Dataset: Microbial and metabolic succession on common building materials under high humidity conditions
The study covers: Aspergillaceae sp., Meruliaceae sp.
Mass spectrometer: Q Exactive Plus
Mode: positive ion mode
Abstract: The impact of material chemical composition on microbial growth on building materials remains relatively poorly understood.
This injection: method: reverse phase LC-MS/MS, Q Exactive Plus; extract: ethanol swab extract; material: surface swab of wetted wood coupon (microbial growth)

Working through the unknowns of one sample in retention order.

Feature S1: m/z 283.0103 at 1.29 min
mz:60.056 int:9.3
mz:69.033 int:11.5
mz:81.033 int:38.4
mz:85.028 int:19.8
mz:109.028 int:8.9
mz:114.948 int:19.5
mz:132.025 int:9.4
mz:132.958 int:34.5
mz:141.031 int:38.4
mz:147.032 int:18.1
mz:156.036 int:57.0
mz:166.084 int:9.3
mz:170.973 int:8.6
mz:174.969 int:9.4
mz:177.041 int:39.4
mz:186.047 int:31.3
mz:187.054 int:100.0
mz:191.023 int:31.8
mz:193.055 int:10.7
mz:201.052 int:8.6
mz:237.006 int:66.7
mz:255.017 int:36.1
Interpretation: Reads as inorganic or metal-containing ion. A better scan would help confirm this. Confidence 0.78.

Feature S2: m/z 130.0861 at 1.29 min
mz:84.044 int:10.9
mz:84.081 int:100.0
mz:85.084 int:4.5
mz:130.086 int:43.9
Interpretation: [M+H]+ of C6H11NO2; best candidate, uncertain: Pipecolic acid, O=C(O)C1CCCCN1. Class: Carboxylic acids and derivatives. Confidence 0.69.
Candidates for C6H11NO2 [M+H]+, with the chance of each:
  Pipecolic acid, O=C(O)C1CCCCN1 0.69
  something else 0.31
Fragment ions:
  84.044 = C4H6NO+
  84.081 = C5H10N+
  130.086 = C6H12NO2+ (precursor)

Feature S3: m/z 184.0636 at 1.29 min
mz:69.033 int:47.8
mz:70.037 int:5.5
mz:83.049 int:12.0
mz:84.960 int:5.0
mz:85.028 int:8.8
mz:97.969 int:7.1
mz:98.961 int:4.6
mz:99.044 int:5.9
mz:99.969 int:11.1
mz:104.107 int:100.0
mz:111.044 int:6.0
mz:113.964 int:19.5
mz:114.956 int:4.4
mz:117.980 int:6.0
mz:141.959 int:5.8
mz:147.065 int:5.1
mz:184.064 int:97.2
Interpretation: [M+H]+ of C5H13NO4S; best candidate, uncertain: choline sulfate, C[N+](C)(C)CCOS(=O)(=O)[O-]. Confidence 0.68.
Candidates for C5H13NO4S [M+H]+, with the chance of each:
  choline sulfate, C[N+](C)(C)CCOS(=O)(=O)[O-] 0.68
  something else 0.32
Fragment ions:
  69.033 = C4H5O+
  83.049 = C5H7O+
  85.028 = C4H5O2+
  99.044 = C5H7O2+
  104.107 = C5H14NO+
  184.064 = C5H14NO4S+ (precursor)

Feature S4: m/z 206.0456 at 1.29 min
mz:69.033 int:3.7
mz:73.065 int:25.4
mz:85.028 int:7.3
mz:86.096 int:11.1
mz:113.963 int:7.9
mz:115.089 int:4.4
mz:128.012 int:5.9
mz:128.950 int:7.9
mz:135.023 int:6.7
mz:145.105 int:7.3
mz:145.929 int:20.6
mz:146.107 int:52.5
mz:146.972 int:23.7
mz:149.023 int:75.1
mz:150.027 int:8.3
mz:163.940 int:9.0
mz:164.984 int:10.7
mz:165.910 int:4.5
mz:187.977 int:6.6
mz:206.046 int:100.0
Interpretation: Tentative composition C5H13NNaO4S+.

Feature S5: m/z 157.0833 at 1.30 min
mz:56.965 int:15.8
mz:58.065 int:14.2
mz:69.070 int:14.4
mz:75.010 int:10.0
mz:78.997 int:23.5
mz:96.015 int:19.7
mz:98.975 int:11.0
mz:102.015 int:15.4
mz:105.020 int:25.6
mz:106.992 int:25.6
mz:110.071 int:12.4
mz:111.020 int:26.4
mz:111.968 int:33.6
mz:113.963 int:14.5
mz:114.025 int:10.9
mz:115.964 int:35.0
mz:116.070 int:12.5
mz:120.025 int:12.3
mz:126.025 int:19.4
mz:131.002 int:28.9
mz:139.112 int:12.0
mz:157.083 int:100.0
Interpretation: Low-mass fragments fit 116.070 C5H10NO2+, 110.071 C5H8N3+. Often a marker: 110.071 (histidine immonium); isomers are possible.

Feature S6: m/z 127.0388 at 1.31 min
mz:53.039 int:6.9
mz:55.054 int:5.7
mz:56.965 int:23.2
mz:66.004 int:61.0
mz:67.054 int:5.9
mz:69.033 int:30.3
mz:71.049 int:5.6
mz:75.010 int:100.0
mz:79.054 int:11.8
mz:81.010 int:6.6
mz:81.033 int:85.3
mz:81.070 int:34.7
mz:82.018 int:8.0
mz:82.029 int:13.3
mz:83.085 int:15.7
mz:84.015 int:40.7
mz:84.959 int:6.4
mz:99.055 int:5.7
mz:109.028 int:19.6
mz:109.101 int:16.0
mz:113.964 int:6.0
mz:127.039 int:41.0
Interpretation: Ion formula C6H7O3+; adduct and structure open. Possibly formed in the source. Some main peaks are unassigned, so the spectrum may be mixed.

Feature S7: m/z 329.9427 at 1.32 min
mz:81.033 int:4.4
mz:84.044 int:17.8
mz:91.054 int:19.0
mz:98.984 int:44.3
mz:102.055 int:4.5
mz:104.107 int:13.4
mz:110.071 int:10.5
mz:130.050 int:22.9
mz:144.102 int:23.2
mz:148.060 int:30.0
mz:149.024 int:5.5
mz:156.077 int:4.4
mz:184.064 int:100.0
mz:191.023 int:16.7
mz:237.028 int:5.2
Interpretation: Low-mass fragments fit 110.071 C5H8N3+, 104.107 C5H14NO+, 91.054 C7H7+, 84.044 C4H6NO+. Often a marker: 91.054 (benzyl or tropylium), 84.044 (glutamate or glutamine fragment); isomers are possible.

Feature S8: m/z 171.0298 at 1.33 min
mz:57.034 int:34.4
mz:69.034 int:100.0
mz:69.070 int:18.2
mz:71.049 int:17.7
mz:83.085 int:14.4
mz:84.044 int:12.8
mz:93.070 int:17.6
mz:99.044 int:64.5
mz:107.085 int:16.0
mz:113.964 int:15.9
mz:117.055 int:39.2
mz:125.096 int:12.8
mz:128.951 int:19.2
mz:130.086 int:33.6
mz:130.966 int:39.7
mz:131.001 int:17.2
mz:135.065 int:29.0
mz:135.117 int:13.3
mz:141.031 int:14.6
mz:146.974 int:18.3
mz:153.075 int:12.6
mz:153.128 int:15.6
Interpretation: Low-mass fragments fit 99.044 C5H7O2+, 69.034 C4H5O+, 57.034 C3H5O+.

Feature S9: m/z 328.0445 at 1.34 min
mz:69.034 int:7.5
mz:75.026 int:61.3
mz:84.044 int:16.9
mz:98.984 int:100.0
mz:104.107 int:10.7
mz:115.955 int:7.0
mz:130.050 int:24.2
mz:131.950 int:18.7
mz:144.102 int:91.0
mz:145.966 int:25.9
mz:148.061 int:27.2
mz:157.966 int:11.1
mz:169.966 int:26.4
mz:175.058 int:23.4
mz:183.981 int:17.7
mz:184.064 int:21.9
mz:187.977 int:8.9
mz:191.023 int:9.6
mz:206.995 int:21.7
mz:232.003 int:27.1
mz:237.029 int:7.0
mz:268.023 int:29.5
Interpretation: Mass differences fit C2H4O2 to 268.023. Low-mass fragments fit 144.102 C7H14NO2+, 130.050 C5H8NO3+, 104.107 C5H14NO+, 84.044 C4H6NO+, 69.034 C4H5O+. Often a marker: 84.044 (glutamate or glutamine fragment); isomers are possible.

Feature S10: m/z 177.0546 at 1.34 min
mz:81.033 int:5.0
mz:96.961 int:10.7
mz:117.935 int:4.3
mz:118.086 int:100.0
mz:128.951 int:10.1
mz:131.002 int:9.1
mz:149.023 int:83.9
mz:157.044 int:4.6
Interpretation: Tentative composition C10H9O3+. Some main peaks are unassigned, so the spectrum may be mixed.

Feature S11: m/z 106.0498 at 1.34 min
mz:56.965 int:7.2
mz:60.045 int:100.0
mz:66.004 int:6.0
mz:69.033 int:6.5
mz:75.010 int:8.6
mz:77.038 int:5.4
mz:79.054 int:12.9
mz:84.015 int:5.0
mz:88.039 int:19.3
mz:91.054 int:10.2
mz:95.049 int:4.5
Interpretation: [M+H]+ of C3H7NO3; best candidate, uncertain: SERINE, NC(CO)C(=O)O. The call may need more than this one scan. Confidence 0.61.
Candidates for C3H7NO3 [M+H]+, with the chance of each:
  SERINE, NC(CO)C(=O)O 0.61
  something else 0.39
Fragment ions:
  60.045 = C2H6NO+
  88.039 = C3H6NO2+

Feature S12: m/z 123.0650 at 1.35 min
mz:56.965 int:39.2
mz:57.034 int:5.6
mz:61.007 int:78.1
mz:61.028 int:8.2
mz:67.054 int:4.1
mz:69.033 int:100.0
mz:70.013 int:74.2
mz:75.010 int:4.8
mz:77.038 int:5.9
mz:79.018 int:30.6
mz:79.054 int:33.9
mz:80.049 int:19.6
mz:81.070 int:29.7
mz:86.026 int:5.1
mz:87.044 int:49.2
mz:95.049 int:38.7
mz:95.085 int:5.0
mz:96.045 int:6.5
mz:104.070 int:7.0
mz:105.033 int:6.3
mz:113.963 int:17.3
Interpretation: Mass differences fit 2 H2O to 87.044, 3 H2O to 69.033. Low-mass fragments fit 80.049 C5H6N+, 61.028 C2H5O2+, 57.034 C3H5O+.

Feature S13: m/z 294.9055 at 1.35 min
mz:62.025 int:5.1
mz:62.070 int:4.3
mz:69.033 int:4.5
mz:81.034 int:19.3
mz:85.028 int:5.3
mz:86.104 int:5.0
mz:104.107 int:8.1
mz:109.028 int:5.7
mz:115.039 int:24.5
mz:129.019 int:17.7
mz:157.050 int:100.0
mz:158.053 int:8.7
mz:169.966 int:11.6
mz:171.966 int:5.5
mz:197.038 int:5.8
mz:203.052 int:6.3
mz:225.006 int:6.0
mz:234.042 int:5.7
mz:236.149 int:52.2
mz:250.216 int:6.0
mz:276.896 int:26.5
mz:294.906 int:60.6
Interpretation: Mass differences fit H2O to 276.896. Low-mass fragments fit 85.028 C4H5O2+, 81.034 C5H5O+.

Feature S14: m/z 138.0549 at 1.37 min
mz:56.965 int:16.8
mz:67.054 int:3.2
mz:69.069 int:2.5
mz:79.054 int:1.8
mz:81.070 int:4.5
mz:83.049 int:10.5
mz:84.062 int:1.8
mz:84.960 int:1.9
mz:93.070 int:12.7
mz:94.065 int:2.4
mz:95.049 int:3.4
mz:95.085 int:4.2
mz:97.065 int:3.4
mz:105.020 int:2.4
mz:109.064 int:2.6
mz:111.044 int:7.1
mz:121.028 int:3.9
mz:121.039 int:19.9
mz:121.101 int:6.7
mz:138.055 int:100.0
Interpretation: Ion formula C7H8NO2+; adduct and structure open.

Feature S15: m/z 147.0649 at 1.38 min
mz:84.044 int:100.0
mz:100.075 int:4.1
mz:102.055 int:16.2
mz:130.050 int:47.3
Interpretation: Tentative composition C6H11O4+. A better scan would help confirm this. Some main peaks are unassigned, so the spectrum may be mixed.

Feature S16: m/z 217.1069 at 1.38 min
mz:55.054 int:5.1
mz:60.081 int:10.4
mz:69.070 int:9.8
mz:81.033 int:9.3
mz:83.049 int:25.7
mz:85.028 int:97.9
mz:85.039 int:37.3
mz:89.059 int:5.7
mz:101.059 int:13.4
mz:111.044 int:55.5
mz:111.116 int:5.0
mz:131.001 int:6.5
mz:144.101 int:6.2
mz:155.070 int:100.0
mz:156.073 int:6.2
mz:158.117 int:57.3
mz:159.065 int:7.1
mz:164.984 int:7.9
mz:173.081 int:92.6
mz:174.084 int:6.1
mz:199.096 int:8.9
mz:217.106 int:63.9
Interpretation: [M+H]+ of C10H16O5; best candidate, uncertain: Lactone G (AA-DEG), O=C1CCCCC(=O)OCCOCCO1. A better scan would help confirm this. Confidence 0.58.
Candidates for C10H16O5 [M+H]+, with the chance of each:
  Lactone G (AA-DEG), O=C1CCCCC(=O)OCCOCCO1 0.58
  something else 0.42
Fragment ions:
  55.054 = C4H7+
  69.070 = C5H9+
  81.033 = C5H5O+
  83.049 = C5H7O+
  85.028 = C4H5O2+
  89.059 = C4H9O2+
  101.059 = C5H9O2+
  111.044 = C6H7O2+
  111.116 = C8H15+
  155.070 = C8H11O3+
  159.065 = C7H11O4+
  173.081 = C8H13O4+
  199.096 = C10H15O4+
  217.106 = C10H17O5+ (precursor)

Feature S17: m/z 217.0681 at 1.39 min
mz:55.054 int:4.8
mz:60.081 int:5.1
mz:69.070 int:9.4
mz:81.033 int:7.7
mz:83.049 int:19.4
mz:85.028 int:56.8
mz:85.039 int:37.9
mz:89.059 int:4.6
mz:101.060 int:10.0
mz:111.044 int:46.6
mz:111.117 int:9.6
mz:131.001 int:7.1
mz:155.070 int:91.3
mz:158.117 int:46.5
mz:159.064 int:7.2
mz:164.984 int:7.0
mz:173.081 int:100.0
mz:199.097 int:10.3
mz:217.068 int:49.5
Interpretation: Ion formula C7H14NaO6+; adduct and structure open. This ion alone may not settle the call.

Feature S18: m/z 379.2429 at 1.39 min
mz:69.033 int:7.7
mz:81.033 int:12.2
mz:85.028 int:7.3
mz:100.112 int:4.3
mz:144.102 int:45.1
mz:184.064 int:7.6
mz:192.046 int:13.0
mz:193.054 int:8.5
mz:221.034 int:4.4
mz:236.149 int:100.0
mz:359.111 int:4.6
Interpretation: Low-mass fragments fit 144.102 C7H14NO2+, 85.028 C4H5O2+, 81.033 C5H5O+, 69.033 C4H5O+. Tentative formulas, best first: C17H35N2O7+ (62% of fragment height).

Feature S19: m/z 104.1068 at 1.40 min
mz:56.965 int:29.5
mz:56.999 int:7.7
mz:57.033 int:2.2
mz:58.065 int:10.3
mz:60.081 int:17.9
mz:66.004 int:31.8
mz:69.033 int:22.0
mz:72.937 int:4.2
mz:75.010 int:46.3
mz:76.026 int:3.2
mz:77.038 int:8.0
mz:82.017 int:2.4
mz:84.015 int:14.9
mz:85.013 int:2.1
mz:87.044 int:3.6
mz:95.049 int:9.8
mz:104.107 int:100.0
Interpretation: Tentative composition C5H14NO+. Some main peaks are unassigned, so the spectrum may be mixed.

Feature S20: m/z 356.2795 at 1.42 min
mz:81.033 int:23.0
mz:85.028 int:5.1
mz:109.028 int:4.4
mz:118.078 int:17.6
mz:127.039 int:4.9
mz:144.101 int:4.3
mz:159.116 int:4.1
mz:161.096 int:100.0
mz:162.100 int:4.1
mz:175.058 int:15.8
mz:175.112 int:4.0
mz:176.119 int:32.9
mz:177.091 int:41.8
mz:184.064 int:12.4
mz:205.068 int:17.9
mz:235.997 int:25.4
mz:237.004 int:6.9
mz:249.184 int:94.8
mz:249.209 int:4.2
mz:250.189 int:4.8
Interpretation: [M+NH4]+ of C20H34O4; best candidate, uncertain: 1,4-bis(2-tert-butylperoxypropan-2-yl)benzene, CC(C)(C)OOC(C)(C)c1ccc(C(C)(C)OOC(C)(C)C)cc1. Confidence 0.54.
Candidates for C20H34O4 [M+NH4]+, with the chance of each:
  1,4-bis(2-tert-butylperoxypropan-2-yl)benzene, CC(C)(C)OOC(C)(C)c1ccc(C(C)(C)OOC(C)(C)C)cc1 0.54
  something else 0.46
Fragment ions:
  81.033 = C5H5O+
  85.028 = C4H5O2+
  109.028 = C6H5O2+
  118.078 = C9H10+•
  127.039 = C6H7O3+
  159.116 = C12H15+
  161.096 = C11H13O+
  175.112 = C12H15O+
  176.119 = C12H16O+•
  177.091 = C11H13O2+

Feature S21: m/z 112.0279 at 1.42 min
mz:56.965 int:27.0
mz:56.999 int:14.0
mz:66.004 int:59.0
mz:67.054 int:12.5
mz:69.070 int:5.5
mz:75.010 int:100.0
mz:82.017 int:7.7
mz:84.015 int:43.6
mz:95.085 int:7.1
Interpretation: No confident match or formula.

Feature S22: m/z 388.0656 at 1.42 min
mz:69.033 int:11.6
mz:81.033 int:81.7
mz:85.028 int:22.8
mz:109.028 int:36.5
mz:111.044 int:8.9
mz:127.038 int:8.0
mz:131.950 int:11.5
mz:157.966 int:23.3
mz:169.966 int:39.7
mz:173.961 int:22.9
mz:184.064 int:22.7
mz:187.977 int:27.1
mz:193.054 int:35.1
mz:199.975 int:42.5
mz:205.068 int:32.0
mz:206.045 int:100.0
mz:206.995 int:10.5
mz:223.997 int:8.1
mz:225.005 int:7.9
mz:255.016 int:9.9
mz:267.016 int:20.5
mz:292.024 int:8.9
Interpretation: Low-mass fragments fit 111.044 C6H7O2+, 109.028 C6H5O2+, 85.028 C4H5O2+, 81.033 C5H5O+, 69.033 C4H5O+.
